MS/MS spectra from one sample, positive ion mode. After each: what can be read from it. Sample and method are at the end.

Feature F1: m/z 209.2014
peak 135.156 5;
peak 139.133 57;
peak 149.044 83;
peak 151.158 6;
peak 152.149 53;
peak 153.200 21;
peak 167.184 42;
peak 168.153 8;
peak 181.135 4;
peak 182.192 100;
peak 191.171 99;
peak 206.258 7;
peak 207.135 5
Composition C13H25N2+; not identified further. A better scan would help confirm this. It comes off at 26.1 min.

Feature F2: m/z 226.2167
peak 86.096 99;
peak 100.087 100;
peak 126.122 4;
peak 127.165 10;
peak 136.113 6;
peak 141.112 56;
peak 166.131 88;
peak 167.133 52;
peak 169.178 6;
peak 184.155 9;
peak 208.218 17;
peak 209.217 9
Tentative composition C14H28NO+. A better scan would help confirm this. It comes off at 26.2 min.

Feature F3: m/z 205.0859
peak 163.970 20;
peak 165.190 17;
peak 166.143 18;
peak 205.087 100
Tentative composition C12H13O3+. It comes off at 26.2 min.

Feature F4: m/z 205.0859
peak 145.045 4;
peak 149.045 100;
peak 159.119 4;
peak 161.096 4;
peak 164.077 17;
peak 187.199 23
Likely siloxane background ion. (p = 0.95). It comes off at 26.2 min.

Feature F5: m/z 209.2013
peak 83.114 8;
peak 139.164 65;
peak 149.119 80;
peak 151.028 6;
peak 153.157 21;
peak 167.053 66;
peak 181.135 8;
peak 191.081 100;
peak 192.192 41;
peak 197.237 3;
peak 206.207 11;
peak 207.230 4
Composition C13H25N2+; not identified further. A better scan would help confirm this. It comes off at 26.3 min.

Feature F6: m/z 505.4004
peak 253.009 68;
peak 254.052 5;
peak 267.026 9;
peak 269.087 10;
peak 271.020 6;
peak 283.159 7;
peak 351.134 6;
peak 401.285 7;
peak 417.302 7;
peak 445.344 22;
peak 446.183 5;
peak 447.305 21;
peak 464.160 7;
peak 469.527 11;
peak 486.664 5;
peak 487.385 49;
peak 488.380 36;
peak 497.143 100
Tentative composition C30H53N2O4+. It comes off at 26.3 min.

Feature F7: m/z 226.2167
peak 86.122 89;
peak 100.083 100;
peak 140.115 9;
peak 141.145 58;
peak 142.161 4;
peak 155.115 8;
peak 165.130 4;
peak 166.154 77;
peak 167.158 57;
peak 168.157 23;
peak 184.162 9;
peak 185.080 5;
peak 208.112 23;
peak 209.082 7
Tentative composition C14H28NO+. A better scan would help confirm this. Some main peaks are unassigned, so the spectrum may be mixed. It comes off at 26.4 min.

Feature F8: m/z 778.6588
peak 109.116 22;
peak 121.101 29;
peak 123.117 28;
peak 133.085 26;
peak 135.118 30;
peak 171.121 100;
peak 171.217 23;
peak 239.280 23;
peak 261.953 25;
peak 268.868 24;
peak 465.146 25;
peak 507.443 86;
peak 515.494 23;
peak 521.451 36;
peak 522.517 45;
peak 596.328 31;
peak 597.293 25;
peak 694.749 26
Small ions: 123.117 C9H15+, 121.101 C9H13+. Formula: undetermined. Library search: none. It comes off at 26.4 min.

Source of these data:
MS platform: LTQ Velos ETD
Preparation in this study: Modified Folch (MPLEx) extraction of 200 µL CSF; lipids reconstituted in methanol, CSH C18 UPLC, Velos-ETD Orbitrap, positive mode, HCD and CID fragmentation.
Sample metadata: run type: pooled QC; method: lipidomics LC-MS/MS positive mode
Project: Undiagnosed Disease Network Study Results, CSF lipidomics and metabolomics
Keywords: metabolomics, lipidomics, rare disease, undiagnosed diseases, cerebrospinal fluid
